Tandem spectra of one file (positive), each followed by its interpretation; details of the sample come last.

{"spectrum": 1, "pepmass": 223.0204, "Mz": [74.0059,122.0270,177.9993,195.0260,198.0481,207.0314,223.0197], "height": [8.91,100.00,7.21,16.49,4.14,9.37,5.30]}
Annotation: Ion C6H11N2O3S2+, likely [M+H]+ of C6H10N2O3S2; structure open. Class: Carboxylic acids and derivatives. Confidence 0.76. Retention 232 s.
Structure candidates, most likely first: 3,8-diamino-1,5,6-oxadithionane-2,9-dione, NC1CSSCC(N)C(=O)OC1=O as [M+H]+ 19% | 7-amino-6-oxo-1,2,5-dithiazocane-4-carboxylic acid, NC1CSSCC(C(=O)O)NC1=O as [M+H]+ 18% | Cystine, NC(CSSCC(N)C(=O)O)C(=O)O as [M+H-H2O]+ 8% | none of these 55%
Peak assignments: m/z 223.0197 precursor | m/z 195.0260 C5H11N2O2S2+ loss of CO | m/z 177.9993 C5H8NO2S2+ loss of CH3NO | m/z 122.0270 C3H8NO2S+ | m/z 74.0059 C2H4NS+

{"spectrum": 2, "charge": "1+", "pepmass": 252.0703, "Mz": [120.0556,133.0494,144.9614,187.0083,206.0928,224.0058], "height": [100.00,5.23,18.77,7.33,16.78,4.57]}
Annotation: By mass alone: 133.0494 C5H9O4+. Retention 233 s.

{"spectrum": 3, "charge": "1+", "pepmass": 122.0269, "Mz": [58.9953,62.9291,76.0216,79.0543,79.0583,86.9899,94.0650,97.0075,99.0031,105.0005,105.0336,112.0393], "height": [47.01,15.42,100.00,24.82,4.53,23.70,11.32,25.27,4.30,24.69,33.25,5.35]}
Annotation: Losses from the precursor: NH3 to 105.0005, H2O + NH3 to 86.9899, CH2O2 to 76.0216. Retention 238 s.

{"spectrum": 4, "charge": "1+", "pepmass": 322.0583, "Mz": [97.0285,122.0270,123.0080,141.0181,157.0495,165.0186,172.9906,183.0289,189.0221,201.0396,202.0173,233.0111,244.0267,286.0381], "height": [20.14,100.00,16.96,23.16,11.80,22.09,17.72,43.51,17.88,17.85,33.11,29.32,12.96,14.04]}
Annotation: Losses from the precursor: 2 H2O to 286.0381. Tentative formulas, best first: C11H16NO8S+, score 0.74. Assuming C11H16NO8S+: assigned ions: 286.0381 C11H12NO6S+, 244.0267 C9H10NO5S+, 233.0111 C8H9O6S+, 202.0173 C7H8NO4S+, 201.0396 C8H9O6+, 189.0221 C7H9O4S+, 183.0289 C8H7O5+, 172.9906 C6H5O4S+, 165.0186 C8H5O4+, 157.0495 C7H9O4+, 141.0181 C6H5O4+, 122.0270 C3H8NO2S+, 97.0285 C5H5O2+. Retention 239 s.

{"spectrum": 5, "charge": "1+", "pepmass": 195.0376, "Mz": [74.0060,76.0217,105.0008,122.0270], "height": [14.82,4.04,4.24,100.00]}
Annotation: Composition C6H8N2NaO4+; not identified further. This ion alone may not settle the call. Much of the strong signal is not assigned to this ion. Retention 240 s.

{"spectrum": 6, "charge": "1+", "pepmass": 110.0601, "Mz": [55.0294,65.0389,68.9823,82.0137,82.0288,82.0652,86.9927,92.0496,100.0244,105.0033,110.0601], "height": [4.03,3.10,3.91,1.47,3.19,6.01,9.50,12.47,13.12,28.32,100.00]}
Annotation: Composition C6H8NO+; not identified further. A better scan would help confirm this. Retention 243 s.

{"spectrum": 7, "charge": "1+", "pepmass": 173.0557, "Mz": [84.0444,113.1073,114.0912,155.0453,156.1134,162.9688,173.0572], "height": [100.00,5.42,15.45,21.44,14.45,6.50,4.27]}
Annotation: Ion C6H9N2O4+, likely [M+H]+ of C6H8N2O4; structure open. Confidence 0.74. Retention 244 s.
Structure candidates for C6H8N2O4 [M+H]+, most likely first: hydantoin-5-propionic acid, O=C(O)CCC1NC(=O)NC1=O 39% | none of these 61%
Peak assignments: m/z 173.0572 precursor | m/z 155.0453 C6H7N2O3+ loss of H2O | m/z 84.0444 C4H6NO+ loss of C2H3NO3

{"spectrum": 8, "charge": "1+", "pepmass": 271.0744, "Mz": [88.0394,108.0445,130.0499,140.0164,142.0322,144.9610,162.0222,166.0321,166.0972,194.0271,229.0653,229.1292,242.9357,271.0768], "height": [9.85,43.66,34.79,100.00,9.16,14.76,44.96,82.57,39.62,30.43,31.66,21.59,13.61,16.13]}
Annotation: Ion C11H15N2O4S+, likely [M+H]+ of C11H14N2O4S; structure open. Confidence 0.75. Retention 246 s.
Structure candidates for C11H14N2O4S [M+H]+, most likely first: 3-(Cystein-S-yl)paracetamol, CC(=O)Nc1ccc(O)c(SCC(N)C(=O)O)c1 29% | CC(=O)Nc1ccc(O)cc1SCC(N)C(=O)O 12% | none of these 59%
Peak assignments: m/z 271.0768 precursor | m/z 194.0271 C9H8NO2S+ loss of C2H7NO2 | m/z 166.0321 C8H8NOS+ | m/z 162.0222 C5H8NO3S+ | m/z 142.0322 C6H8NOS+ | m/z 140.0164 C6H6NOS+ | m/z 130.0499 C5H8NO3+ | m/z 108.0445 C6H6NO+ | m/z 88.0394 C3H6NO2+

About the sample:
Species: Homo sapiens
Sample metadata: treatment: nonsmokers; method: LC-MS/MS positive, data-dependent MS2 setting IE0; material: urine
Study: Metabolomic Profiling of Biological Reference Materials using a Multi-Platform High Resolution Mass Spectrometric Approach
Tags: Metabolomics, Biofluid
MassIVE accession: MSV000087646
